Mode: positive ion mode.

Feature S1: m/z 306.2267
peak 87.0441 16 C4H7O2+; peak 99.0440 14 C5H7O2+; peak 101.0597 23 C5H9O2+; peak 137.0598 67 C8H9O2+ (C7H23NO3 lost); peak 139.0390 100 C7H7O3+ (C8H25NO2 lost); peak 140.0426 11; peak 143.1069 14 C8H15O2+ (C7H17NO3 lost); peak 147.0441 13; peak 149.0960 30 C10H13O+ (C5H19NO4 lost); peak 179.0703 18; peak 181.0490 22; peak 199.0635 14; peak 207.1381 64 C13H19O2+ (C2H13NO3 lost); peak 225.1483 32 C13H21O3+ (C2H11NO2 lost); peak 243.0539 68; peak 243.1587 20 C13H23O4+ (C2H9NO lost); peak 261.0632 19; peak 275.0889 14
Annotation: C15H32NO5+; most likely C15H28O5 as [M+NH4]+. No structure assigned. Retention time: 1.9 min.

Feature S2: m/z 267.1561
peak 73.0287 3 C3H5O2+ (C10H19NaO2 lost); peak 73.0651 2 C4H9O+ (C9H15NaO3 lost); peak 85.0650 1 C5H9O+ (C8H15NaO3 lost); peak 89.0598 5 C4H9O2+ (C9H15NaO2 lost); peak 95.0492 1 C6H7O+ (C7H17NaO3 lost); peak 99.0440 2 C5H7O2+ (C8H17NaO2 lost); peak 107.0857 1 C8H11+ (C5H13NaO4 lost); peak 109.0649 2 C7H9O+ (C6H15NaO3 lost); peak 117.0912 2 C6H13O2+ (C7H11NaO2 lost); peak 133.0857 2 C6H13O3+ (C7H11NaO lost); peak 139.0755 1 C8H11O2+ (C5H13NaO2 lost); peak 159.0805 1; peak 167.1069 1 C10H15O2+ (C3H9NaO2 lost); peak 187.0756 1; peak 209.1164 2; peak 249.1121 6; peak 249.1467 5 C13H22NaO3+ (H2O lost); peak 267.1567 100 precursor
Annotation: Best ion formula, uncertain: C13H24NaO4+. This scan alone may not settle the call. Retention time: 2.0 min.

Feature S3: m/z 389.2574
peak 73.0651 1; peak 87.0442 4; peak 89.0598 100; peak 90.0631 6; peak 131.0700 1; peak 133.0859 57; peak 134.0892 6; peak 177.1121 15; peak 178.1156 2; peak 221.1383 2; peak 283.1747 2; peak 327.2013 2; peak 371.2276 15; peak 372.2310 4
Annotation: Likely Octaethylene glycol, OCCOCCOCCOCCOCCOCCOCCOCCO (C16H34O9, [M+NH4]+). Class: Organooxygen compounds. The selected precursor is its M+1 isotope peak. Retention time: 1.8 min.

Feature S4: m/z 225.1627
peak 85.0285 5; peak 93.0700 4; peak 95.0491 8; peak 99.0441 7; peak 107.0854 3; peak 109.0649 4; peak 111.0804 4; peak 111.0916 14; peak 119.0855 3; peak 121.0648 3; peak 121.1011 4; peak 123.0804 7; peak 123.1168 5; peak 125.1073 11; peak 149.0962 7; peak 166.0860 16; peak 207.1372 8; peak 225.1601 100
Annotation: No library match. Formula: undetermined. By mass alone: 123.1168 C9H15+, 121.1011 C9H13+, 119.0855 C9H11+, 107.0854 C8H11+, 93.0700 C7H9+. Retention time: 1.8 min.

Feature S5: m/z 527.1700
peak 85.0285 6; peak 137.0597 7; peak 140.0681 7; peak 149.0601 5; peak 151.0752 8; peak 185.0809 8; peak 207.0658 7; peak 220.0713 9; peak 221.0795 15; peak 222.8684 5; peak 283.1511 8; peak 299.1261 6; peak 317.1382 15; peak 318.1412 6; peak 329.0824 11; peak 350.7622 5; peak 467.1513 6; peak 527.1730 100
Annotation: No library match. Formula: undetermined. Losses from the precursor: C2H4O2 to 467.1513. By mass alone: 85.0285 C4H5O2+. Retention time: 1.8 min.

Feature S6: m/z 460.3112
peak 73.0651 1; peak 87.0442 5 C4H7O2+; peak 89.0598 100 C4H9O2+; peak 90.0631 4; peak 131.0702 2; peak 133.0859 76 C6H13O3+; peak 134.0892 5; peak 175.0964 1; peak 177.1122 25 C8H17O4+; peak 178.1160 2; peak 221.1385 5 C10H21O5+; peak 265.1643 1; peak 283.1747 2; peak 327.2002 3; peak 371.2265 3; peak 415.2538 23 C18H39O10+ (C2H7N lost); peak 416.2574 5; peak 460.3120 8 precursor
Annotation: [M+NH4]+ of C20H42O10; best candidate, uncertain: PEG-10EO, CCOCCOCCOCCOCCOCCOCCOCCOCCOCCO. Class: Organooxygen compounds. Retention time: 1.9 min.
Chance of each structure for C20H42O10 [M+NH4]+: PEG-10EO, CCOCCOCCOCCOCCOCCOCCOCCOCCOCCO: 55%; none of these: 45%

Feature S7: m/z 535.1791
peak 69.0338 11 C4H5O+; peak 73.0284 6 C3H5O2+; peak 87.0443 14 C4H7O2+; peak 89.0598 33 C4H9O2+; peak 113.0595 33 C6H9O2+; peak 123.0438 3 C7H7O2+; peak 131.0698 3 C6H11O3+; peak 133.0860 22 C6H13O3+; peak 157.0857 5 C8H13O3+; peak 177.1113 4 C8H17O4+; peak 219.1022 3 C13H15O3+; peak 249.1115 10 C14H17O4+; peak 251.1250 2 C12H20NaO4+; peak 327.0827 4 C16H16NaO6+; peak 349.1277 5; peak 362.7291 3; peak 520.1527 3; peak 535.1787 100 precursor
Annotation: C24H32NaO12+; most likely C24H32O12 as [M+Na]+. No structure assigned. This scan alone may not settle the call. Retention time: 1.8 min.
Chance of each structure for C24H32O12 [M+Na]+: COc1cc(C(OC2OC(CO)C(O)C(O)C2O)C(CO)c2cc(OC)c(O)c(OC)c2)ccc1O (in silico): 11%; none of these: 89%

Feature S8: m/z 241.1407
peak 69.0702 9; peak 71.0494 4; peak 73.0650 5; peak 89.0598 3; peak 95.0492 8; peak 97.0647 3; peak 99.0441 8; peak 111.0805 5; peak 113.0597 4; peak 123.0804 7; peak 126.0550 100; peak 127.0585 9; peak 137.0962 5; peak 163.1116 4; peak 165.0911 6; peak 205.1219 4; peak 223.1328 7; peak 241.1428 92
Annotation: Best ion formula, uncertain: C11H22NaO4+. Another ion of the same compound would help confirm this. Retention time: 1.8 min.

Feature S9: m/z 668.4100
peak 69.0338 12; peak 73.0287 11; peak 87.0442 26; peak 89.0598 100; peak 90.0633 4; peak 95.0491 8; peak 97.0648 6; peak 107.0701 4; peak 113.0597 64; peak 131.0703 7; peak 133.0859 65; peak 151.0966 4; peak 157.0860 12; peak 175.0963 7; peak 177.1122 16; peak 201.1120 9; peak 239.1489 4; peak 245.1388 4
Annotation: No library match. Formula candidates: C32H63NO11P+ 0.08. By mass alone: 89.0598 C4H9O2+, 87.0442 C4H7O2+, 73.0287 C3H5O2+, 69.0338 C4H5O+. Retention time: 2.0 min.

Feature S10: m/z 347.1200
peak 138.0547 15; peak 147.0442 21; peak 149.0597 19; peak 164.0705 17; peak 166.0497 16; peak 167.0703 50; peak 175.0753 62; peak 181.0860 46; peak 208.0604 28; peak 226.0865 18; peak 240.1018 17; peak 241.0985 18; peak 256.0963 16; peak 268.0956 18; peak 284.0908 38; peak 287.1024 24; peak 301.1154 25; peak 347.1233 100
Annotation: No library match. Formula candidates: C15H20N2NaO6+ 0.10. Losses from the precursor: CH2O2 to 301.1154. Retention time: 1.9 min.

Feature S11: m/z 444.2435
peak 73.0287 19 C3H5O2+; peak 85.0283 7 C4H5O2+; peak 89.0596 26 C4H9O2+; peak 95.0493 15 C6H7O+; peak 103.0390 45 C4H7O3+; peak 111.0443 15 C6H7O2+; peak 133.0861 19 C6H13O3+; peak 145.1009 7 C11H13+; peak 175.0758 6 C11H11O2+; peak 181.1225 7 C11H17O2+; peak 193.0866 15 C11H13O3+; peak 199.1114 9 C14H15O+; peak 210.1216 6; peak 228.1310 18 C5H18N5O5+; peak 231.1022 7 C14H15O3+; peak 247.1322 19 C15H19O3+ (C4H15N5O4 lost); peak 265.1429 100 C15H21O4+ (C4H13N5O3 lost); peak 283.1636 8
Annotation: C19H34N5O7+; most likely C19H33N5O7 as [M+H]+. No structure assigned. This scan alone may not settle the call. Retention time: 1.9 min.

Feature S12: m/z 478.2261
peak 69.0338 21 C4H5O+; peak 85.0286 22 C4H5O2+; peak 87.0442 30 C4H7O2+; peak 89.0598 100 C4H9O2+; peak 90.0630 23; peak 97.0285 35 C5H5O2+; peak 107.0492 45 C7H7O+; peak 115.0390 61 C5H7O3+; peak 133.0496 46 C5H9O4+; peak 133.0859 45 C6H13O3+; peak 134.0892 18; peak 145.0497 9 C6H9O4+; peak 149.0598 22 C9H9O2+; peak 149.0962 21 C10H13O+; peak 150.0763 9 C5H12NO4+; peak 173.0961 10 C12H13O+; peak 177.1124 8 C8H17O4+; peak 203.0701 8 C12H11O3+
Annotation: [M+NH4]+ of C21H32O11; a weak lead is CC(CCc1ccc(O)cc1)OC1OC(COC2OCC(O)(CO)C2O)C(O)C(O)C1O or something close to it. Class: Fatty Acyls. Retention time: 1.9 min.
Chance of each structure for C21H32O11 [M+NH4]+: CC(CCc1ccc(O)cc1)OC1OC(COC2OCC(O)(CO)C2O)C(O)C(O)C1O: 60%; CC(CCc1ccc(O)cc1)OC1OC(COC2OC(CO)C(O)C2O)C(O)C(O)C1O: 6%; CC(CCc1ccc(O)cc1)OC1OC(COC2OCC(O)C(O)C2O)C(O)C(O)C1O: 3%; none of these: 31%

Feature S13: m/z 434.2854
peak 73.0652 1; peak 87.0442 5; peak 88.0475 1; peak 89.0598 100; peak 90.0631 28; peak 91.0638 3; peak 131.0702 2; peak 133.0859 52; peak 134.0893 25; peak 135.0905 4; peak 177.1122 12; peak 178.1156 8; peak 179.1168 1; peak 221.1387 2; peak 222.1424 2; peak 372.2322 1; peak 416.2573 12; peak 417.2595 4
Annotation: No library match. Formula: undetermined. By mass alone: 89.0598 C4H9O2+, 87.0442 C4H7O2+. Retention time: 1.9 min.

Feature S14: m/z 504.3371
peak 73.0651 1; peak 87.0442 7 C4H7O2+; peak 89.0598 100 C4H9O2+; peak 90.0631 3; peak 131.0701 3; peak 133.0859 71 C6H13O3+; peak 134.0892 4; peak 175.0963 2; peak 177.1122 22 C8H17O4+; peak 178.1153 2; peak 221.1386 4; peak 265.1639 1; peak 283.1748 1; peak 327.2000 1; peak 415.2548 2; peak 459.2803 13 C20H43O11+ (C2H7N lost); peak 460.2834 3; peak 504.3381 6 precursor
Annotation: [M+NH4]+ of C22H46O11; best candidate, uncertain: CCOCCOCCOCCOCCOCCOCCOCCOCCOCCOCCO. Class: Organooxygen compounds. Retention time: 2.0 min.
Chance of each structure for C22H46O11 [M+NH4]+: CCOCCOCCOCCOCCOCCOCCOCCOCCOCCOCCO: 64%; OCCOCCOCCOCCOCCCCOCCOCCOCCOCCOCCO: 3%; none of these: 33%

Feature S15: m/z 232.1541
peak 93.0698 31 C7H9+ (C4H13NO4 lost); peak 95.0492 57 C6H7O+ (C5H15NO3 lost); peak 95.0856 32 C7H11+ (C4H11NO4 lost); peak 97.0648 31 C6H9O+ (C5H13NO3 lost); peak 97.1013 35 C7H13+ (C4H9NO4 lost); peak 99.0441 62 C5H7O2+ (C6H15NO2 lost); peak 107.0854 42 C8H11+ (C3H11NO4 lost); peak 109.0648 30 C7H9O+ (C4H13NO3 lost); peak 119.0856 47 C9H11+ (C2H11NO4 lost); peak 123.0805 44 C8H11O+ (C3H11NO3 lost); peak 133.1010 30 C10H13+ (CH9NO4 lost); peak 137.0961 47 C9H13O+ (C2H9NO3 lost); peak 151.0755 88 C9H11O2+ (C2H11NO2 lost); peak 158.0966 49; peak 179.0706 100; peak 179.1063 90 C11H15O2+ (2 H2O + NH3 lost); peak 197.0806 37; peak 197.1170 69 C11H17O3+ (H2O + NH3 lost)
Annotation: C11H22NO4+; most likely C11H18O4 as [M+NH4]+. No structure assigned. Retention time: 1.8 min.

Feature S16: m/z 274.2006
peak 58.0656 10; peak 95.0492 45 C6H7O+ (C8H21NO3 lost); peak 95.0856 9 C7H11+ (C7H17NO4 lost); peak 99.0441 45 C5H7O2+ (C9H21NO2 lost); peak 109.0649 20 C7H9O+ (C7H19NO3 lost); peak 111.0804 10 C7H11O+ (C7H17NO3 lost); peak 133.1012 10 C10H13+ (C4H15NO4 lost); peak 135.0806 14 C9H11O+ (C5H17NO3 lost); peak 151.1120 15; peak 153.0911 100; peak 154.0944 12; peak 169.1223 17 C10H17O2+ (C4H11NO2 lost); peak 182.1171 12; peak 193.1218 20 C12H17O2+ (C2H11NO2 lost); peak 211.1330 84 C12H19O3+ (C2H9NO lost); peak 212.1361 14; peak 228.1591 10 C12H22NO3+ (C2H6O lost); peak 274.2009 28 precursor
Annotation: Best ion formula, uncertain: C14H28NO4+. Retention time: 1.8 min.

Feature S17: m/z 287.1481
peak 57.0340 2; peak 103.0542 2; peak 105.0699 2; peak 107.0491 30 C7H7O+ (C7H16O5 lost); peak 108.0524 2; peak 135.0804 14 C9H11O+ (C5H12O5 lost); peak 163.0754 51; peak 164.0788 6; peak 167.0703 100 C9H11O3+ (C5H12O3 lost); peak 168.0737 11; peak 180.0781 3; peak 181.0857 2; peak 193.0859 6 C11H13O3+ (C3H10O3 lost); peak 195.1015 37 C11H15O3+ (C3H8O3 lost); peak 196.1049 5; peak 211.0966 6 C11H15O4+ (C3H8O2 lost); peak 213.1121 37 C11H17O4+ (C3H6O2 lost); peak 214.1156 5
Annotation: C14H23O6+; most likely C14H22O6 as [M+H]+. No structure assigned. Retention time: 1.9 min.
Chance of each structure for C14H22O6 [M+H]+: COc1cc(CCCO)cc(OC)c1OC(CO)CO: 14%; none of these: 86%

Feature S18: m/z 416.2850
peak 73.0650 1; peak 87.0441 4; peak 89.0598 100 C4H9O2+; peak 90.0631 4; peak 131.0705 2; peak 133.0859 76 C6H13O3+; peak 134.0893 5; peak 177.1122 24 C8H17O4+; peak 178.1151 2; peak 195.1228 1; peak 221.1385 4; peak 239.1490 2; peak 265.1640 1; peak 283.1749 3; peak 327.2014 3; peak 371.2277 34 C16H35O9+ (C2H7N lost); peak 372.2316 6; peak 416.2853 9 precursor
Annotation: C18H42NO9+; most likely C18H38O9 as [M+NH4]+. No structure assigned. Retention time: 1.8 min.
Chance of each structure for C18H38O9 [M+NH4]+: 3,6,9,12,15,18,21,24-octaoxahexacosan-1-ol, CCOCCOCCOCCOCCOCCOCCOCCOCCO: 41%; none of these: 59%

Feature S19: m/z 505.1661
peak 57.0340 6 C3H5O+; peak 87.0442 10 C4H7O2+; peak 89.0598 100 C4H9O2+; peak 101.0599 14 C5H9O2+; peak 107.0702 2; peak 133.0859 68 C6H13O3+; peak 145.0859 7 C7H13O3+; peak 151.0388 4; peak 177.1122 15 C8H17O4+; peak 227.1042 7 C13H16NaO2+; peak 239.1476 4 C10H23O6+; peak 283.1752 4; peak 373.1268 4; peak 437.2358 63; peak 438.2386 12; peak 459.2182 7; peak 489.2904 11; peak 505.1670 69 precursor
Annotation: C23H30NaO11+; most likely C23H30O11 as [M+Na]+. No structure assigned. Another ion of the same compound would help confirm this. Retention time: 1.9 min.

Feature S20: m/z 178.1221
peak 56.9653 7; peak 58.0656 16 C3H8N+ (C8H8O lost); peak 73.0287 24; peak 89.0597 10; peak 91.0543 15 C7H7+ (C4H9NO lost); peak 105.0334 6 C7H5O+ (C4H11N lost); peak 105.0701 8 C8H9+ (C3H7NO lost); peak 119.0491 44 C8H7O+ (C3H9N lost); peak 119.0855 17 C9H11+ (C2H5NO lost); peak 121.1011 6 C9H13+ (C2H3NO lost); peak 128.9507 8; peak 133.1011 25 C10H13+ (CH3NO lost); peak 137.0597 17; peak 137.0959 8 C9H13O+ (C2H3N lost); peak 147.0439 12; peak 149.0123 15; peak 161.0962 8 C11H13O+ (NH3 lost); peak 178.1226 100 precursor
Annotation: C11H16NO+; most likely C11H15NO as [M+H]+. No structure assigned. Retention time: 1.9 min.
Chance of each structure for C11H15NO [M+H]+: NCC1c2occc2CCC12CC2: 8%; NCC1c2ccoc2CCC12CC2: 6%; 5-propan-2-yl-2,3,3a,7a-tetrahydroisoindol-1-one, CC(C)C1=CC2CNC(=O)C2C=C1: 4%; none of these: 82%

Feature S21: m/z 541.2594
peak 85.0285 2 C4H5O2+; peak 137.0594 4 C8H9O2+; peak 151.0389 2 C8H7O3+; peak 151.0751 1 C9H11O2+; peak 161.0598 2 C10H9O2+; peak 163.0753 2 C10H11O2+; peak 179.0698 2 C10H11O3+; peak 181.0495 26 C9H9O4+; peak 182.0534 2; peak 189.0910 5 C12H13O2+; peak 199.0601 2 C9H11O5+; peak 207.1012 2 C12H15O3+; peak 219.1016 31 C13H15O3+; peak 220.1051 5; peak 329.0837 2; peak 482.2643 2; peak 485.3038 2; peak 541.2617 100 precursor
Annotation: [M+K]+ of C22H46O12; best candidate, uncertain: undecaethylene glycol, OCCOCCOCCOCCOCCOCCOCCOCCOCCOCCOCCO. Another ion of the same compound would help confirm this. Retention time: 2.0 min.

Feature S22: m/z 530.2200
peak 193.0851 10 C11H13O3+; peak 205.0862 11 C12H13O3+; peak 209.0957 4; peak 211.1120 5 C15H15O+; peak 227.1062 4 C15H15O2+; peak 237.0913 5 C16H13O2+; peak 239.1069 45 C16H15O2+; peak 240.1104 4; peak 255.1012 19 C16H15O3+; peak 283.0958 100 C17H15O4+; peak 284.0996 15; peak 303.1212 22 C17H19O5+; peak 315.1219 88; peak 316.1259 16; peak 333.1330 78 C18H21O6+ (C6H15NO6 lost); peak 334.1357 14; peak 351.1437 80 C18H23O7+ (C6H13NO5 lost); peak 352.1475 17
Annotation: Best ion formula, uncertain: C24H36NO12+. Retention time: 1.8 min.

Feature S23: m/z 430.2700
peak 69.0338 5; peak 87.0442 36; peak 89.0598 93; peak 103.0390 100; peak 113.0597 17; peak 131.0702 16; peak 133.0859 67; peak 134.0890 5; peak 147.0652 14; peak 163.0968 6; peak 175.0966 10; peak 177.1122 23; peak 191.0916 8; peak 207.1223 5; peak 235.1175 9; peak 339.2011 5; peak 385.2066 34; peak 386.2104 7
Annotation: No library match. Formula: undetermined. By mass alone: 103.0390 C4H7O3+, 89.0598 C4H9O2+, 87.0442 C4H7O2+, 69.0338 C4H5O+. Retention time: 1.9 min.

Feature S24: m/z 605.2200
peak 84.0446 9; peak 87.0441 12 C4H7O2+; peak 89.0598 50 C4H9O2+; peak 95.0491 7 C6H7O+; peak 99.0441 13 C5H7O2+; peak 111.0441 7 C6H7O2+; peak 126.0550 36; peak 129.0547 6 C6H9O3+; peak 133.0860 27 C6H13O3+; peak 137.0596 5 C8H9O2+; peak 138.0549 9; peak 155.0701 7 C8H11O3+; peak 177.1119 6 C8H17O4+; peak 186.0762 5; peak 204.0865 30; peak 249.1124 5 C14H17O4+; peak 250.1155 4; peak 605.2206 100 precursor
Annotation: [M+Na]+ of C28H38O13; a weak lead is Lyoniresinol 9'-glucoside, COc1cc(C2c3c(cc(OC)c(O)c3OC)CC(CO)C2COC2OC(CO)C(O)C(O)C2O)cc(OC)c1O or something close to it. This scan alone may not settle the call. Retention time: 2.0 min.
Chance of each structure for C28H38O13 [M+Na]+: Lyoniresinol 9'-glucoside, COc1cc(C2c3c(cc(OC)c(O)c3OC)CC(CO)C2COC2OC(CO)C(O)C(O)C2O)cc(OC)c1O: 23%; Lyoniresinol 9-glucoside, COc1cc(C2c3c(cc(OC)c(O)c3OC)CC(COC3OC(CO)C(O)C(O)C3O)C2CO)cc(OC)c1O: 4%; COc1cc(C2c3c(cc(OC)c(O)c3OC)CC(CO)C2C2(OC)OC(CO)C(O)C(O)C2O)cc(OC)c1O: 3%; none of these: 70%

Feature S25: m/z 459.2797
peak 73.0651 2; peak 87.0442 6 C4H7O2+; peak 89.0598 100 C4H9O2+ (piece *CCOCCO); peak 90.0631 4; peak 103.0390 1; peak 131.0704 2; peak 133.0859 51 C6H13O3+ (piece *CCOCCOCCO); peak 134.0893 3; peak 177.1122 10 C8H17O4+ (piece *CCOCCOCCOCCO); peak 221.1388 1
Annotation: Likely decaethylene glycol, OCCOCCOCCOCCOCCOCCOCCOCCOCCOCCO (C20H42O11, [M+H]+). Class: Organooxygen compounds. Retention time: 2.0 min.
Chance of each structure for C20H42O11 [M+H]+: decaethylene glycol, OCCOCCOCCOCCOCCOCCOCCOCCOCCOCCO: 78%; none of these: 22%

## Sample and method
Species: Homo sapiens
MS platform: Q Exactive
Study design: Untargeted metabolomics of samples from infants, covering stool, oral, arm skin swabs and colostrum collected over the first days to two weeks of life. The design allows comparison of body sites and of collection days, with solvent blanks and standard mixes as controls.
Time: day 6
Method: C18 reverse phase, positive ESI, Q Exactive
Extract: ethanol-water (9:1)
Material: feces
Keywords: SEED, untargeted metabolomics, fecal
MassIVE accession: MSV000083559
